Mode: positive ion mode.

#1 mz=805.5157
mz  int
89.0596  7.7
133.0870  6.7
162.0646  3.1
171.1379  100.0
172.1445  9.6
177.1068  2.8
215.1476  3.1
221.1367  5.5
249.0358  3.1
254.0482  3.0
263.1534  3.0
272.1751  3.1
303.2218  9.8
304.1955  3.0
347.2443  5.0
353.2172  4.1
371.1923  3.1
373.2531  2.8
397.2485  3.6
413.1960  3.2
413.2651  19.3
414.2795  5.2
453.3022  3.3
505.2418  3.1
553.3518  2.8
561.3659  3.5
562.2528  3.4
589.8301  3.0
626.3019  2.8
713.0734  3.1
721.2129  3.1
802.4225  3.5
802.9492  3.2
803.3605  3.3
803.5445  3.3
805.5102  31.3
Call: Tentative composition C38H77O17+. RT = 303 s.
Peak formulas, by exact mass: 805.5102 C38H77O17+ precursor; 353.2172 C16H33O8+; 347.2443 C18H35O6+; 221.1367 C10H21O5+; 171.1379 C10H19O2+; 89.0596 C4H9O2+
Ranked candidates for C38H76O17 [M+H]+: CCCCC(CC)C(=O)OCCOCCOCCOCCOCCOCCOCCOCCOCCOCCOCCOCCOCCOCCOCCO, p=0.14; CCCCCCCC(=O)OCCOCCOCCOCCOCCOCCOCCOCCOCCOCCOCCOCCOCCOCCOCCO, p=0.09; not listed, p=0.77

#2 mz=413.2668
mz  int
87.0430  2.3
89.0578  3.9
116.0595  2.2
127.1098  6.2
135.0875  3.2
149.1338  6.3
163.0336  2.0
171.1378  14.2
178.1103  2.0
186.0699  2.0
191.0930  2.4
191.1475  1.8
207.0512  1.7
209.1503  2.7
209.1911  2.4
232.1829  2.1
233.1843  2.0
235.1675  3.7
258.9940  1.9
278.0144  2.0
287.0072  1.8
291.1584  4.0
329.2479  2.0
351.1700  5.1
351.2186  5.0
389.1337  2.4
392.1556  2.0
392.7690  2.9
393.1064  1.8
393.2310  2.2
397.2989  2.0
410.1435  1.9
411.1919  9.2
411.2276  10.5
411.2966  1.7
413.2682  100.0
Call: Tentative composition C24H38NaO4+. A better scan would help confirm this. RT = 304 s

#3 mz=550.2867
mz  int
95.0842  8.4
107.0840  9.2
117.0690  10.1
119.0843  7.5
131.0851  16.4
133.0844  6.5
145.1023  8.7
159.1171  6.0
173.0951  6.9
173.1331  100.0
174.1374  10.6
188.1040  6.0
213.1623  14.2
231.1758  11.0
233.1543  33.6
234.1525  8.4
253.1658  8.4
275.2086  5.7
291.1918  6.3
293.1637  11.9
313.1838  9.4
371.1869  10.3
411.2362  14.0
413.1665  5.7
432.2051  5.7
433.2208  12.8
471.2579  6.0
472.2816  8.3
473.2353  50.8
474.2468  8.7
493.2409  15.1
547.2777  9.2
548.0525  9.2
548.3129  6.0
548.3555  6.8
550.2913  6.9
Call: Tentative composition C25H44NO12+. A better scan would help confirm this. RT = 305 s.
Peak formulas, by exact mass: 550.2913 C25H44NO12+ precursor; 473.2353 C23H37O10+ loss of C2H7NO2; 471.2579 C24H39O9+ loss of CH5NO3; 433.2208 C24H33O7+; 432.2051 C16H34NO12+; 413.1665 C16H29O12+; 411.2362 C22H35O7+; 371.1869 C22H27O5+; 313.1838 C13H29O8+; 233.1543 C15H21O2+; 213.1623 C16H21+; 173.1331 C13H17+; 173.0951 C12H13O+; 159.1171 C12H15+; 131.0851 C10H11+; 119.0843 C9H11+; 117.0690 C9H9+

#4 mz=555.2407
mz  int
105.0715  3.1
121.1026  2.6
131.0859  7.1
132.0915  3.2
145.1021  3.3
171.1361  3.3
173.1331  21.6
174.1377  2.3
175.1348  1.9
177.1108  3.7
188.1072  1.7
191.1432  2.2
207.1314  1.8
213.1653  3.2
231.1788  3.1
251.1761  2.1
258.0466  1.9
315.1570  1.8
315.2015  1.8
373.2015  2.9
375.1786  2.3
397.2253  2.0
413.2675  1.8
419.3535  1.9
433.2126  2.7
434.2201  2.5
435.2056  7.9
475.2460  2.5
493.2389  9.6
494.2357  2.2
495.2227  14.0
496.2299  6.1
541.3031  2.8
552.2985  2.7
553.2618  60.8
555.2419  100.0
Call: Tentative composition C25H40NaO12+. A better scan would help confirm this. RT = 305 s

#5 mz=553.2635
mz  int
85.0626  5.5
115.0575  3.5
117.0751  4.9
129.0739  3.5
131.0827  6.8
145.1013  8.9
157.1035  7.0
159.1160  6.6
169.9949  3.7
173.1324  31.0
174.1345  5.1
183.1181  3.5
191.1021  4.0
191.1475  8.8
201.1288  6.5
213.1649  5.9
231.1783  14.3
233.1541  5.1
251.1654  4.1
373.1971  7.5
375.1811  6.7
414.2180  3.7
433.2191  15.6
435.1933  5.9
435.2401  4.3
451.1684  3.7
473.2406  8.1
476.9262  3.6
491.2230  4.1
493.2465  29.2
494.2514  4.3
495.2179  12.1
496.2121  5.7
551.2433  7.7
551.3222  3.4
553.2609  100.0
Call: The ion is C26H42NaO11+. A better scan would help confirm this. RT = 306 s

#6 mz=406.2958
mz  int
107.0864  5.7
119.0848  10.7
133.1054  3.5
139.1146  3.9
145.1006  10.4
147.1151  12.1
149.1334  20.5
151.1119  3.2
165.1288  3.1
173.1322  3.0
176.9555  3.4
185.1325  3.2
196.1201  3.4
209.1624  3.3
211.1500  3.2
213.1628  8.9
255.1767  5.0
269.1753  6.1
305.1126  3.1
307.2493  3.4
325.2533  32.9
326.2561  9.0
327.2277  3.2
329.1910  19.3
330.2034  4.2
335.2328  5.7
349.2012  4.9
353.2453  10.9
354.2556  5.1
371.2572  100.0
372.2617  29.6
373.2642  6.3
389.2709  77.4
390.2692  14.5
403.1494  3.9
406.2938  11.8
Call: The ion is C24H40NO4+. A better scan would help confirm this. RT = 307 s

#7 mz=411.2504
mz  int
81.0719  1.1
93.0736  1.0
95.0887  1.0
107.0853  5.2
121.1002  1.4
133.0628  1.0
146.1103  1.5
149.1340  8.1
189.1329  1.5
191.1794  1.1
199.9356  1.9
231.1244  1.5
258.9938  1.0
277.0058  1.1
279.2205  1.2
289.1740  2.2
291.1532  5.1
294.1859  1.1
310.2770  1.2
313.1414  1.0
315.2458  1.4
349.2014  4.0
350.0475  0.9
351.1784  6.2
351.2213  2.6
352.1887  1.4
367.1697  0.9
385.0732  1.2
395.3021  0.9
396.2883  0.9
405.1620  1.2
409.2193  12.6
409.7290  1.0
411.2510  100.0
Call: Tentative composition C24H36NaO4+. A better scan would help confirm this. RT = 308 s

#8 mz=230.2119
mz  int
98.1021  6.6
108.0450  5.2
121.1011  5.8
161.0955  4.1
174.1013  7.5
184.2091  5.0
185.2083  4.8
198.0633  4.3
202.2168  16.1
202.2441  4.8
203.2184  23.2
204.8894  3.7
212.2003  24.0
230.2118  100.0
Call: The ion is C13H28NO2+. A better scan would help confirm this. RT = 309 s

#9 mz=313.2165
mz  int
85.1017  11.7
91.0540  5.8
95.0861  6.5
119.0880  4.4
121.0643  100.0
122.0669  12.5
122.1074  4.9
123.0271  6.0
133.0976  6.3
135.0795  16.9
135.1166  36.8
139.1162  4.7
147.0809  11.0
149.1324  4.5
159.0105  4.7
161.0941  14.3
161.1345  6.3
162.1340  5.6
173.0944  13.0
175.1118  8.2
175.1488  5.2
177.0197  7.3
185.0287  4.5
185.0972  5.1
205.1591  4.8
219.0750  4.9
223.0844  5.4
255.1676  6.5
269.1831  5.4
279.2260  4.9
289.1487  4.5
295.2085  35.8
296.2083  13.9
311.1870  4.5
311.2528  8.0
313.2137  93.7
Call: Ion C21H29O2+, likely [M+H]+ of C21H28O2; structure open. A better scan would help confirm this. RT = 311 s.
Peak formulas, by exact mass: 313.2137 C21H29O2+ precursor; 205.1591 C14H21O+; 175.1488 C13H19+; 175.1118 C12H15O+; 149.1324 C11H17+; 147.0809 C10H11O+; 135.1166 C10H15+; 135.0795 C9H11O+; 121.0643 C8H9O+; 95.0861 C7H11+; 91.0540 C7H7+; 85.1017 C6H13+
Ranked candidates for C21H28O2 [M+H]+: Delta(1)-progesterone, CC(=O)C1CCC2C3CCC4=CC(=O)C=CC4(C)C3CCC12C, p=0.42; 18-hydroxypregna-1,4,20-trien-3-one, C=CC1CCC2C3CCC4=CC(=O)C=CC4(C)C3CCC12CO, p=0.07; CC(=O)C1CCC2C3CCC4(C=CC(=O)C=C4C)C3CCC12C, p=0.03; not listed, p=0.48

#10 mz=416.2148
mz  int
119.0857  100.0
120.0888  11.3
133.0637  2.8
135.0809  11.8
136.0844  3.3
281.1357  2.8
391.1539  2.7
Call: Low-mass fragments fit 135.0809 C9H11O+, 119.0857 C9H11+. RT = 311 s

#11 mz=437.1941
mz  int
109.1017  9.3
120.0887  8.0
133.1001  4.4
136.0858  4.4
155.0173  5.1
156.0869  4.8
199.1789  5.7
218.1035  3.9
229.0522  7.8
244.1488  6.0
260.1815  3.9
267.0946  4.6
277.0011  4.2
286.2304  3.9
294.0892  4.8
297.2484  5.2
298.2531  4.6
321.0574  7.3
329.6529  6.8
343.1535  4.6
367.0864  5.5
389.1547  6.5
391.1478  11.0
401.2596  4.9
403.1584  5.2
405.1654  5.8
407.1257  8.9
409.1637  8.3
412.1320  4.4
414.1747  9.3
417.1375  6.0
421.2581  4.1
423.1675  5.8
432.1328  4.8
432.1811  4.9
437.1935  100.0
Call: Tentative composition C24H30NaO6+. A better scan would help confirm this. RT = 311 s

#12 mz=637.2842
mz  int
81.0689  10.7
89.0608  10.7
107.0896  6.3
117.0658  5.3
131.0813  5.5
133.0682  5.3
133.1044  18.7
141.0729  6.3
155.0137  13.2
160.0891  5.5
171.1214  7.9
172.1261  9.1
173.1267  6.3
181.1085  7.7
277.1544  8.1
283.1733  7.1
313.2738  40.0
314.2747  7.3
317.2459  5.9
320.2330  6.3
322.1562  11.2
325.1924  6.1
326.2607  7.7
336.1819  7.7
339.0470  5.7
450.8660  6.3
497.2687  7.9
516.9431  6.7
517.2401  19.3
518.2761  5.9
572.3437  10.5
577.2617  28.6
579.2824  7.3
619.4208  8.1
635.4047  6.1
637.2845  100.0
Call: Tentative composition C30H46NaO13+. A better scan would help confirm this. RT = 311 s

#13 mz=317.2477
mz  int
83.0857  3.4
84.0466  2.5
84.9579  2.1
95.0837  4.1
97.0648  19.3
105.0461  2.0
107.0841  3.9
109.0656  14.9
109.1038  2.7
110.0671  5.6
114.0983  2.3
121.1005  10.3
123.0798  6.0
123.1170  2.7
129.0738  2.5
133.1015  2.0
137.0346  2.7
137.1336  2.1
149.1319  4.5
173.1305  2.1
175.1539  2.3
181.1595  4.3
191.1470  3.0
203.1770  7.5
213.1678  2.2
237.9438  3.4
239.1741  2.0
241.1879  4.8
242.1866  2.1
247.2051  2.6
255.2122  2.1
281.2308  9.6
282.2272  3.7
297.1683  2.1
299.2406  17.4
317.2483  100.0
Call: The ion is C21H33O2+. RT = 311 s

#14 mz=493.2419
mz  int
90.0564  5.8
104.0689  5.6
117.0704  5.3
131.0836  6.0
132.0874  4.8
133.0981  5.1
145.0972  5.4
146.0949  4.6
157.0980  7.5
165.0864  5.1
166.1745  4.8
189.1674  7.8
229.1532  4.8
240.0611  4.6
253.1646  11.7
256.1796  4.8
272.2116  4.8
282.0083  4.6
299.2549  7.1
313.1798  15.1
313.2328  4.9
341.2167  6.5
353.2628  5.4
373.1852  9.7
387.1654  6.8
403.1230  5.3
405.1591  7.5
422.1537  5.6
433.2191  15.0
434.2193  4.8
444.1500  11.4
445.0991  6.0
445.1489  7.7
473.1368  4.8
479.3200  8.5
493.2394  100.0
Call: Tentative composition C24H38NaO9+. A better scan would help confirm this. RT = 312 s

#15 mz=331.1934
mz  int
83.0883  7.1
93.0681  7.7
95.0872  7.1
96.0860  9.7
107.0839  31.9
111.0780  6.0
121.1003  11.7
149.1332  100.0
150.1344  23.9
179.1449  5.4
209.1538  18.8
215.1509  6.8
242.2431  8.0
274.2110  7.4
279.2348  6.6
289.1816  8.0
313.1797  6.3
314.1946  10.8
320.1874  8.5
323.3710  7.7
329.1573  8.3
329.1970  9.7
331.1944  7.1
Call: Low-mass fragments fit 149.1332 C11H17+, 121.1003 C9H13+. RT = 312 s

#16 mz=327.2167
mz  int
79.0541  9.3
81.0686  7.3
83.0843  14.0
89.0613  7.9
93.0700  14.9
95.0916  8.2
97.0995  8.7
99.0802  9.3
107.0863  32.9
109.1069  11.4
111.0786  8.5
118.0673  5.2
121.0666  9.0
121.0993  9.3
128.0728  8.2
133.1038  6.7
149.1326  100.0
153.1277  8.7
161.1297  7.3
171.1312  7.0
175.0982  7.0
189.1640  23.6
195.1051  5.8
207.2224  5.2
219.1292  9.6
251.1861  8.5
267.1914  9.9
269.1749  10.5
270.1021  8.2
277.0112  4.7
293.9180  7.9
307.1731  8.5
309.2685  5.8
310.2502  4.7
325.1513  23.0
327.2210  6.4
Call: Tentative composition C18H31O5+. RT = 312 s.
Peak formulas, by exact mass: 269.1749 C15H25O4+ loss of C3H6O; 251.1861 C12H27O5+ loss of C6H4; 189.1640 C14H21+; 153.1277 C10H17O+; 149.1326 C11H17+; 107.0863 C8H11+; 99.0802 C6H11O+; 93.0700 C7H9+; 79.0541 C6H7+
Ranked candidates for C18H30O5 [M+H]+: CC(=O)OCC12C(CO)CCCC1C(C)(C)CCC2OC(C)=O, p=0.07; dimethyl 2-(2-oxododec-11-enyl)butanedioate, C=CCCCCCCCCC(=O)CC(CC(=O)OC)C(=O)OC, p=0.03; not listed, p=0.90

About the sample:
Source: Homo sapiens
Instrument: maXis impact HD
Preparation in this study: Fecal swabs extracted with 90% ethanol, sonicated, dried and resuspended. Reverse-phase UHPLC (Kinetex C18) with a Bruker maXis Impact HD qTOF, positive ESI, data-dependent MS/MS, 13 min gradient.
Extract: 90% ethanol-water
Material: stool (fecal swab)
Method: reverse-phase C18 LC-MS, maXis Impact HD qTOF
Study: American Gut Phase 1 - Metabolomics
